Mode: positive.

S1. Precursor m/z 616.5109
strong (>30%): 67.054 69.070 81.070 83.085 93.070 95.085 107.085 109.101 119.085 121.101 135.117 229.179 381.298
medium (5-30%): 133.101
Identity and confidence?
Fragments with one fitting formula: 135.117 C10H15+, 133.101 C10H13+, 119.085 C9H11+, 109.101 C8H13+, 107.085 C8H11+, 95.085 C7H11+, 93.070 C7H9+, 83.085 C6H11+, 81.070 C6H9+, 69.070 C5H9+, 67.054 C5H7+. Candidate ion formulas, none certain: C35H70NO7+ 0.36. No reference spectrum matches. Elutes at 10.0 min.

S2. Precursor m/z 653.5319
strong (>30%): 67.054 [C5H7+] 69.070 [C5H9+] 81.070 [C6H9+] 83.085 [C6H11+] 95.085 [C7H11+] 97.101 [C7H13+] 109.101 [C8H13+] 337.273 [C21H37O3+] 355.283 [C21H39O4+] 617.511 [C39H69O5+ (loss of 2 H2O)]
medium (5-30%): 57.070 [C4H9+] 119.085 [C9H11+] 123.116 [C9H15+] 263.236 [C18H31O+]
What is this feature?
Tentative composition C39H73O7+. Elutes at 9.8 min.

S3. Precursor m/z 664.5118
strong (>30%): 67.054 [C5H7+] 81.070 [C6H9+] 95.085 [C7H11+] 109.101 [C8H13+] 125.096 [C8H13O+] 133.101 [C10H13+] 253.143 [C14H21O4+] 275.200 [C18H27O2+] 293.212 337.273 [C21H37O3+] 367.247 [C21H35O5+] 629.475 [C39H65O6+ (loss of H2O + NH3)]
medium (5-30%): 107.085 [C8H11+] 151.111 [C10H15O+]
Identity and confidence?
Tentative composition C39H70NO7+. Elutes at 9.8 min.

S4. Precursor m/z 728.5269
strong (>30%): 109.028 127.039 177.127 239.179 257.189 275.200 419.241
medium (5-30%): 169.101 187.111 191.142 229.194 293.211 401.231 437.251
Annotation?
Fragments with one fitting formula: 169.101 C13H13+, 127.039 C6H7O3+, 109.028 C6H5O2+. No formula scored well. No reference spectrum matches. Elutes at 9.9 min.

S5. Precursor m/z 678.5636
strong (>30%): 67.054 [C5H7+] 81.070 [C6H9+] 93.070 [C7H9+] 95.085 [C7H11+] 107.085 [C8H11+] 109.101 [C8H13+] 121.101 135.116 [C10H15+] 243.210 [C18H27+] 261.221 [C18H29O+] 335.257 [C21H35O3+] 337.272 [C21H37O3+] 391.258 615.495 [C39H67O5+ (loss of C2H9NO)]
Identity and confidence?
Tentative composition C41H76NO6+. This scan alone may not settle the call. Confidence 0.75. Elutes at 9.9 min.

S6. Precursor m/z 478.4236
strong (>30%): 62.060 [C2H8NO+] 306.278 [C20H36NO+]
medium (5-30%): 81.070 [C6H9+] 307.283 324.288 [C20H38NO2+]
weak (<5%): 67.054 69.070 71.085 83.085 95.085 98.060 109.101 126.055 325.293
What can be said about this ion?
Tentative composition C30H56NO3+. Confidence 0.79. Elutes at 9.8 min.

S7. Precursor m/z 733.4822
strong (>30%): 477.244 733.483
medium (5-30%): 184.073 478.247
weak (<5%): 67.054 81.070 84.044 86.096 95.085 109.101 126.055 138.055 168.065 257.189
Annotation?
Candidate ion formulas, none certain: C37H69N2O12+ 0.28. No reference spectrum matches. Elutes at 9.9 min.

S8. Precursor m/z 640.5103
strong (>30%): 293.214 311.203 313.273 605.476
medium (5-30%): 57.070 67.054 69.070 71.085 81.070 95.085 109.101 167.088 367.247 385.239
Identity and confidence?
Fragments with one fitting formula: 109.101 C8H13+, 95.085 C7H11+, 81.070 C6H9+, 71.085 C5H11+, 69.070 C5H9+, 67.054 C5H7+, 57.070 C4H9+. No formula scored well. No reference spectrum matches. Elutes at 9.9 min.

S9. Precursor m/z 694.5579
strong (>30%): 81.070 [C6H9+] 85.076 95.085 [C7H11+] 145.097
medium (5-30%): 57.070 [C4H9+] 67.054 [C5H7+] 69.070 [C5H9+] 74.096 [C4H12N+] 86.060 [C4H8NO+] 93.070 [C7H9+] 109.101 [C8H13+] 125.096 [C8H13O+] 135.117 [C10H15+] 339.288 [C21H39O3+]
What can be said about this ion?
Tentative composition C39H77NNaO7+. This ion alone may not settle the call. Confidence 0.61. Elutes at 10.1 min.

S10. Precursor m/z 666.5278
strong (>30%): 81.070 [C6H9+] 95.085 [C7H11+] 109.101 [C8H13+] 253.143 [C14H21O4+] 275.201 [C18H27O2+] 293.215 311.203 339.288 [C21H39O3+] 631.491 [C39H67O6+ (loss of H2O + NH3)]
medium (5-30%): 67.054 [C5H7+] 83.085 [C6H11+] 125.096 [C8H13O+] 133.101 [C10H13+] 367.247 [C21H35O5+]
Annotation?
Tentative composition C39H72NO7+. This ion alone may not settle the call. Confidence 0.77. Elutes at 10.1 min.

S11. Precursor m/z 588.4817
strong (>30%): 229.179 [C13H25O3+] 381.298
medium (5-30%): 57.070 [C4H9+] 62.060 67.054 [C5H7+] 69.070 [C5H9+] 71.085 [C5H11+] 81.070 [C6H9+] 95.085 [C7H11+] 135.116 [C10H15+] 155.143 [C10H19O+] 227.164 [C13H23O3+] 304.263 [C20H34NO+] 305.266
What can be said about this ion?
Tentative composition C33H66NO7+. Elutes at 10.1 min.

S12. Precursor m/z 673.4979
strong (>30%): 335.218 [C18H32NaO4+] 673.498 [C39H70NaO7+ (precursor)]
medium (5-30%): 74.096 391.244 [C21H36NaO5+]
weak (<5%): 67.054 [C5H7+] 69.070 [C5H9+] 81.070 [C6H9+] 83.085 [C6H11+] 95.085 [C7H11+] 109.101 [C8H13+] 119.085 [C9H11+] 336.221 339.288 [C21H39O3+] 467.371 [C28H51O5+]
What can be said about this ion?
Tentative composition C39H70NaO7+. Elutes at 9.9 min.

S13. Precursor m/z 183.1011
strong (>30%): 183.101 [C10H15O3+ (precursor)]
medium (5-30%): 55.054 [C4H7+] 111.044 [C6H7O2+ (loss of C4H8O)] 118.967 123.044 [C7H7O2+ (loss of C3H8O)] 123.080 [C8H11O+ (loss of C2H4O2)] 125.059 [C7H9O2+ (loss of C3H6O)] 139.075 [C8H11O2+ (loss of C2H4O)] 141.983 165.091 [C10H13O2+ (loss of H2O)] 167.070 [C9H11O3+ (loss of CH4)]
weak (<5%): 83.049 [C5H7O+] 101.034 119.085 [C9H11+ (loss of CH2O2 + H2O)]
Which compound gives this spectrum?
Ion C10H15O3+, likely [M+H]+ of C10H14O3; structure open. Confidence 0.83. Elutes at 10.0 min.

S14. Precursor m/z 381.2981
strong (>30%): 57.070 [C4H9+] 67.054 [C5H7+] 69.070 [C5H9+] 71.085 [C5H11+] 81.070 [C6H9+] 83.085 [C6H11+] 85.101 [C6H13+] 93.070 [C7H9+] 95.085 [C7H11+] 107.085 [C8H11+] 135.116 [C10H15+] 153.127 [C10H17O+] 155.143 [C10H19O+] 381.299 [C21H42NaO4+ (precursor)]
Annotation?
Ion formula C21H42NaO4+; adduct and structure open. Confidence 0.91. Elutes at 10.0 min.

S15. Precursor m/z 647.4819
strong (>30%): 647.482 [C37H68NaO7+ (precursor)]
medium (5-30%): 74.096 81.070 [C6H9+] 95.085 [C7H11+] 306.278 335.218 [C18H32NaO4+] 391.244 [C21H36NaO5+]
weak (<5%): 67.054 [C5H7+] 109.101 [C8H13+] 121.101 304.262 307.282 313.272 [C19H37O3+] 337.272 [C21H37O3+]
What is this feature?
Ion C37H68NaO7+, likely [M+Na]+ of C37H68O7; structure open. This scan alone may not settle the call. Confidence 0.79. Elutes at 9.8 min.

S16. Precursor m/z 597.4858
strong (>30%): 81.070 [C6H9+] 95.085 [C7H11+] 597.489 [C39H65O4+ (precursor)]
medium (5-30%): 67.054 [C5H7+] 69.070 [C5H9+] 79.054 [C6H7+] 93.070 [C7H9+] 107.085 [C8H11+] 109.101 [C8H13+] 119.085 [C9H11+] 121.101 133.101 [C10H13+] 135.116 [C10H15+] 319.223
Identity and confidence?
Tentative composition C39H65O4+. This ion alone may not settle the call. Confidence 0.88. Elutes at 9.9 min.

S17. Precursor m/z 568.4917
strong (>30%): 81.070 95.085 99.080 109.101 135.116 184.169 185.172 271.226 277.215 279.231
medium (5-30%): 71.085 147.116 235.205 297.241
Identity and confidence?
Fragments with one fitting formula: 147.116 C11H15+, 135.116 C10H15+, 109.101 C8H13+, 99.080 C6H11O+, 95.085 C7H11+, 81.070 C6H9+, 71.085 C5H11+. No formula scored well. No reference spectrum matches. Elutes at 9.8 min.

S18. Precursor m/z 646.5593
strong (>30%): 95.085 [C7H11+] 313.273 [C19H37O3+] 355.283 [C21H39O4+]
medium (5-30%): 57.070 [C4H9+] 67.054 [C5H7+] 69.070 [C5H9+] 71.085 [C5H11+] 81.070 [C6H9+] 83.085 [C6H11+] 85.101 [C6H13+] 97.101 [C7H13+] 109.101 [C8H13+] 123.116 [C9H15+] 593.513 [C37H69O5+ (loss of 2 H2O + NH3)]
Identity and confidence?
Tentative composition C37H76NO7+. Elutes at 10.1 min.

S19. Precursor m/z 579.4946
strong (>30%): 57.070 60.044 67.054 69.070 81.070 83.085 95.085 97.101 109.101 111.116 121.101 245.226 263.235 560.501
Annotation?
Fragments with one fitting formula: 111.116 C8H15+, 109.101 C8H13+, 97.101 C7H13+, 95.085 C7H11+, 83.085 C6H11+, 81.070 C6H9+, 69.070 C5H9+, 67.054 C5H7+, 60.044 C2H6NO+, 57.070 C4H9+. No formula scored well. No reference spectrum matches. Elutes at 9.8 min.

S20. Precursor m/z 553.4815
strong (>30%): 57.070 [C4H9+] 69.070 [C5H9+] 81.070 [C6H9+] 83.085 [C6H11+] 95.085 [C7H11+] 97.101 [C7H13+] 109.101 [C8H13+] 135.117 [C10H15+] 170.153 219.210 [C16H27+] 237.221 [C16H29O+] 245.226 [C18H29+] 255.231 [C16H31O2+] 263.236 [C18H31O+]
Which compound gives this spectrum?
Tentative composition C34H65O5+. Confidence 0.69. Elutes at 9.8 min.

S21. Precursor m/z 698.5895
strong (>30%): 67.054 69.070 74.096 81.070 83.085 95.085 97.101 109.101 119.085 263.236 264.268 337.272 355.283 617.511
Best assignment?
Candidate ion formulas, none certain: C41H80NO7+ 0.69. If right, neutral C41H79NO7, [M+H]+. If C41H80NO7+: fragment formulas: 617.511 C39H69O5+, 355.283 C21H39O4+, 337.272 C21H37O3+, 264.268 C18H34N+, 263.236 C18H31O+, 119.085 C9H11+, 109.101 C8H13+, 97.101 C7H13+, 95.085 C7H11+, 83.085 C6H11+, 81.070 C6H9+, 74.096 C4H12N+, 69.070 C5H9+, 67.054 C5H7+. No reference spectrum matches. Elutes at 9.8 min.

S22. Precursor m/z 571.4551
strong (>30%): 227.163 [C13H23O3+] 229.179 [C13H25O3+] 381.299 [C23H41O4+]
medium (5-30%): 57.070 [C4H9+] 69.070 [C5H9+] 71.085 [C5H11+] 81.070 [C6H9+] 85.101 [C6H13+] 95.085 [C7H11+] 135.116 [C10H15+] 153.127 [C10H17O+] 155.143 [C10H19O+] 230.183 383.314 [C23H43O4+]
Best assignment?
Tentative composition C33H63O7+. Elutes at 10.0 min.

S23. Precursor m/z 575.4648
strong (>30%): 67.054 [C5H7+] 81.070 [C6H9+] 93.070 [C7H9+] 95.085 [C7H11+] 97.101 [C7H13+] 107.085 [C8H11+] 109.101 [C8H13+] 121.101 123.116 [C9H15+] 135.116 [C10H15+] 277.215 [C18H29O2+] 279.231 [C18H31O2+] 575.458
medium (5-30%): 69.070 [C5H9+]
Identity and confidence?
Tentative composition C36H63O5+. Elutes at 9.8 min.

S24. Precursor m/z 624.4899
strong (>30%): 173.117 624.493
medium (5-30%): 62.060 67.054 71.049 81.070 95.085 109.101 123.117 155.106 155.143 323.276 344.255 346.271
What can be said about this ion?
Fragments with one fitting formula: 173.117 C9H17O3+, 155.143 C10H19O+, 155.106 C9H15O2+, 123.117 C9H15+, 109.101 C8H13+, 95.085 C7H11+, 81.070 C6H9+, 71.049 C4H7O+, 67.054 C5H7+, 62.060 C2H8NO+. No formula scored well. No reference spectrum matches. Elutes at 9.8 min.

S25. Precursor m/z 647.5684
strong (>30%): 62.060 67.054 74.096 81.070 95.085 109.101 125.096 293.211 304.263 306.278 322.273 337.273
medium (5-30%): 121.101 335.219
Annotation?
Fragments with one fitting formula: 125.096 C8H13O+, 109.101 C8H13+, 95.085 C7H11+, 81.070 C6H9+, 74.096 C4H12N+, 67.054 C5H7+, 62.060 C2H8NO+. Candidate ion formulas, none certain: C40H75N2O4+ 0.14. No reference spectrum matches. Elutes at 9.8 min.

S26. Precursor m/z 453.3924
strong (>30%): 55.054 [C4H7+] 57.070 [C4H9+] 67.054 [C5H7+] 69.070 [C5H9+] 81.070 [C6H9+] 83.085 [C6H11+] 95.085 [C7H11+] 97.101 [C7H13+] 109.101 [C8H13+] 111.117 [C8H15+] 121.101 147.116 [C11H15+] 245.225 [C18H29+] 263.236 [C18H31O+]
Annotation?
A weak lead: FA 27:2;O2 methyl ester, C28H52O4, [M+H]+. Confidence 0.56. Elutes at 9.8 min.

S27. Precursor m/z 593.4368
strong (>30%): 365.265 [C20H38NaO4+] 593.437 [C33H62NaO7+ (precursor)]
medium (5-30%): 81.070 [C6H9+] 95.085 [C7H11+] 229.179 [C13H25O3+] 421.291 [C23H42NaO5+]
weak (<5%): 67.054 [C5H7+] 69.070 [C5H9+] 71.085 [C5H11+] 109.101 [C8H13+] 155.142 [C10H19O+] 279.231 [C18H31O2+] 366.268 422.294
Which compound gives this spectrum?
Tentative composition C33H62NaO7+. Elutes at 10.0 min.

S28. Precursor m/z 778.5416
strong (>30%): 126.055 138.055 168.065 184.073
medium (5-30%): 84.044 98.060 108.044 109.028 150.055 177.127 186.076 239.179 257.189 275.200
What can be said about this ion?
Fragments with one fitting formula: 168.065 C8H10NO3+, 138.055 C7H8NO2+, 126.055 C6H8NO2+, 109.028 C6H5O2+, 108.044 C6H6NO+, 98.060 C5H8NO+, 84.044 C4H6NO+. Possible markers: 84.044 (glutamate or glutamine fragment). No formula scored well. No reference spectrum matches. Elutes at 9.8 min.

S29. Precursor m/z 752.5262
strong (>30%): 126.055 [C6H8NO2+] 138.055 [C7H8NO2+] 168.065 [C8H10NO3+]
medium (5-30%): 81.070 [C6H9+] 84.044 [C4H6NO+] 98.060 [C5H8NO+] 108.044 [C6H6NO+] 109.028 [C6H5O2+] 150.055 [C8H8NO2+] 177.127 [C12H17O+] 186.076 [C8H12NO4+] 239.179 [C18H23+] 257.189 [C18H25O+] 275.200 [C18H27O2+]
What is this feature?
Tentative composition C40H75NNaO10+. This ion alone may not settle the call. Confidence 0.62. Elutes at 9.9 min.

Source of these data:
Organism: Alternaria
Mass spectrometer: Q Exactive
Sample: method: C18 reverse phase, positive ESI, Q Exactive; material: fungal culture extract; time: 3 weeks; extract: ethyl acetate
Study: Chemical and Genetic Fungal Diversity
Accession: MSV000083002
